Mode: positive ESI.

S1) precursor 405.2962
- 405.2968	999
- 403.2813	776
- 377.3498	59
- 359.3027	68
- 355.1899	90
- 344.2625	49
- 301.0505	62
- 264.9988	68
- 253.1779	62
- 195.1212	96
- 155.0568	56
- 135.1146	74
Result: Best ion formula, uncertain: C23H42NaO4+. Another ion of the same compound would help confirm this. Elutes at 5.3 min.

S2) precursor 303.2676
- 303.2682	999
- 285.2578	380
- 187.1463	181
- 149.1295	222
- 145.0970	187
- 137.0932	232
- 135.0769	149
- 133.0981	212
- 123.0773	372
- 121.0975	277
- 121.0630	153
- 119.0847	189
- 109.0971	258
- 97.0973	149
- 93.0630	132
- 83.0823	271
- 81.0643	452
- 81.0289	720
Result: Best ion formula, uncertain: C21H35O+. Some main peaks are unassigned, so the spectrum may be mixed. Elutes at 5.3 min.

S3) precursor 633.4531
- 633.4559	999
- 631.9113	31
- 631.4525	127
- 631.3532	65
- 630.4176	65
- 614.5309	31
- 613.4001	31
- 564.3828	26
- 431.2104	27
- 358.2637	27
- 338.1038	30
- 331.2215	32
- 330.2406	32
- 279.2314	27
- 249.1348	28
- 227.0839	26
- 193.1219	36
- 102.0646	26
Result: Best ion formula, uncertain: C32H66NaO10+. Another ion of the same compound would help confirm this. Elutes at 5.3 min.

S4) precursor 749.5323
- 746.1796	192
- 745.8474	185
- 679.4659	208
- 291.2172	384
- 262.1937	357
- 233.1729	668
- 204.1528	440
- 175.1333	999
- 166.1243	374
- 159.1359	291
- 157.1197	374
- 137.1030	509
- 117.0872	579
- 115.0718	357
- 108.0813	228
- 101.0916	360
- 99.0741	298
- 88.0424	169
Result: By mass alone: 108.0813 C7H10N+. Formula: undetermined. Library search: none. Elutes at 6.3 min.

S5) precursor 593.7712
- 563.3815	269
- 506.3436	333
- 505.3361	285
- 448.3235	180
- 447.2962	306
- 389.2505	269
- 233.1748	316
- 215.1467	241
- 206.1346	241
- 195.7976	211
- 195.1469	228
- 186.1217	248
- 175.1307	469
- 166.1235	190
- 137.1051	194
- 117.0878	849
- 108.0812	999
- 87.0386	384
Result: By mass alone: 166.1235 C10H16NO+, 108.0812 C7H10N+. Formula: undetermined. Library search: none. Elutes at 6.9 min.

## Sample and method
Organism: Homo sapiens
Instrument: maXis
Sample: material: feces; clinical group: healthy
Study: DrugMetabolism
